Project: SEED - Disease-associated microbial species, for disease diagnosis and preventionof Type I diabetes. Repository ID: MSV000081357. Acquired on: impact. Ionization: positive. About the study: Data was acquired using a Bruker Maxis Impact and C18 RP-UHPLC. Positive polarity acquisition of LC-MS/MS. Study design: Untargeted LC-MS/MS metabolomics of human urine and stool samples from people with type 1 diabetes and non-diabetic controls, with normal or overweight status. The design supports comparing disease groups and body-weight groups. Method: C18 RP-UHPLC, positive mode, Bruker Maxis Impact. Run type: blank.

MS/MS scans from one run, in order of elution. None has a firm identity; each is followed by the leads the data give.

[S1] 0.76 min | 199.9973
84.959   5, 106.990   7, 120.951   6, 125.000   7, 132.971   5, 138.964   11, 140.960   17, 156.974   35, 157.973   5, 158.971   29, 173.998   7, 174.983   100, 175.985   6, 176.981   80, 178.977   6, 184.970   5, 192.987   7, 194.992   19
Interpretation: Likely inorganic or metal-containing ion. (p = 0.80)

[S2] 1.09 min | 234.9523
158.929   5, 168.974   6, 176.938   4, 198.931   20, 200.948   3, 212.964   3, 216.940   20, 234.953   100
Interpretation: Likely inorganic or metal-containing ion. (p = 0.80)

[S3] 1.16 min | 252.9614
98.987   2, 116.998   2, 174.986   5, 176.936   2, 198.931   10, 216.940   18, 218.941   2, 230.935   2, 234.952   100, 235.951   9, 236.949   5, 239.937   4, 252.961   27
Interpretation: Likely inorganic or metal-containing ion. (p = 0.80)

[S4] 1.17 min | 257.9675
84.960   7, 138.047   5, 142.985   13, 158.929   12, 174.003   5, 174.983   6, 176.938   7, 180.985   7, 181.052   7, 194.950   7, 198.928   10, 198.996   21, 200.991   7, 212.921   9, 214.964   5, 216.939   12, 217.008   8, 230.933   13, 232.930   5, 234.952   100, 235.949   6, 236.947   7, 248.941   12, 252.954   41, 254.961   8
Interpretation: Likely inorganic or metal-containing ion. (p = 0.80)

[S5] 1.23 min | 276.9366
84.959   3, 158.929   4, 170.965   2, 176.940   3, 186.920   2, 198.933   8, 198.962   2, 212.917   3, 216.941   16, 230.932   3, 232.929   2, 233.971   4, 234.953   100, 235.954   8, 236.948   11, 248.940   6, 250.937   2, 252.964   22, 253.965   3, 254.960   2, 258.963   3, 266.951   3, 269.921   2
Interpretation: Likely inorganic or metal-containing ion. (p = 0.80)

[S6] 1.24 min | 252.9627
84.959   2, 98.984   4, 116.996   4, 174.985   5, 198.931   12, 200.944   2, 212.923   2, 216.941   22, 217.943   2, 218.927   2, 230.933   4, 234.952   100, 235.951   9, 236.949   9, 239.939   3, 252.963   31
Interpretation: Likely inorganic or metal-containing ion. (p = 0.80)

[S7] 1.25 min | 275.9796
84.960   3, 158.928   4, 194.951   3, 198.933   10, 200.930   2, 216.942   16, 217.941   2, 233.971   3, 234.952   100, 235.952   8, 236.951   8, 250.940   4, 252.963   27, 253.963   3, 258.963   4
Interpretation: Likely inorganic or metal-containing ion. (p = 0.80)

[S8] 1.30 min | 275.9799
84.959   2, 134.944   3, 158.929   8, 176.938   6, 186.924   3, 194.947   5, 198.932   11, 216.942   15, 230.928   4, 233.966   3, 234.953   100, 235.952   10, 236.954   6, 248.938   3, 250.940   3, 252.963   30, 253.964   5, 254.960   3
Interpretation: Likely inorganic or metal-containing ion. (p = 0.80)

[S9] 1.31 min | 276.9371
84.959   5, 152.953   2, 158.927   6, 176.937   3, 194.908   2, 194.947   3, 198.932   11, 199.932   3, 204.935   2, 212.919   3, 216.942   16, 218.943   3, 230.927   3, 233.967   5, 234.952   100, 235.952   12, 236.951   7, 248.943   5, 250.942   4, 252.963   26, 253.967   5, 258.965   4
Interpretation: Likely inorganic or metal-containing ion. (p = 0.80)

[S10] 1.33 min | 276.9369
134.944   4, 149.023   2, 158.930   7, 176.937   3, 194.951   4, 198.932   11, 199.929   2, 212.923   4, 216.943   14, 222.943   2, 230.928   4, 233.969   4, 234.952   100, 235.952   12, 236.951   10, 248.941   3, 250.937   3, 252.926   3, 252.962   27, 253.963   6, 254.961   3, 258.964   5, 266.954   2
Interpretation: Likely inorganic or metal-containing ion. (p = 0.80)

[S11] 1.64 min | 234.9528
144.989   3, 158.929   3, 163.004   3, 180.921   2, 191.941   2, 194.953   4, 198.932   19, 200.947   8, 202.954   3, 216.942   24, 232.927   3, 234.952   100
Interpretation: Likely inorganic or metal-containing ion. (p = 0.80)

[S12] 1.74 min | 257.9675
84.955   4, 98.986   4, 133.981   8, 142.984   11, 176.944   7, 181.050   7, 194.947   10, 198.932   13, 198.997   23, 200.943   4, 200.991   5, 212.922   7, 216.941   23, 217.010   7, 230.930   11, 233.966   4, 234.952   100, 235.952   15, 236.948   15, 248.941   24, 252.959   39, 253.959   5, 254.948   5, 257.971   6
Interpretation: Likely inorganic or metal-containing ion. (p = 0.80)

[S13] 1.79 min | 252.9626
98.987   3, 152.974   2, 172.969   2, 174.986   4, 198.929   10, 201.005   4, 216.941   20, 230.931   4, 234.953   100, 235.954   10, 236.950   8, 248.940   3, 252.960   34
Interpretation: Likely inorganic or metal-containing ion. (p = 0.80)

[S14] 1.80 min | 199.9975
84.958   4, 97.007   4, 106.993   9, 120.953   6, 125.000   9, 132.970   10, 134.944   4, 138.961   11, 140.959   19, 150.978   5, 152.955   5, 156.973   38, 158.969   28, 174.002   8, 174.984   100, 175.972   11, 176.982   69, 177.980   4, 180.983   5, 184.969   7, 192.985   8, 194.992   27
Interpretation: Likely inorganic or metal-containing ion. (p = 0.80)

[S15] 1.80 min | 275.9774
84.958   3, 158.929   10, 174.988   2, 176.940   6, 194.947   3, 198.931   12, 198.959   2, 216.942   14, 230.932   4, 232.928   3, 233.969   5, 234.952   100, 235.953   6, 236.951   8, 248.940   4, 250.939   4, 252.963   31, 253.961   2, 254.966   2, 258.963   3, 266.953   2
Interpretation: Likely inorganic or metal-containing ion. (p = 0.80)
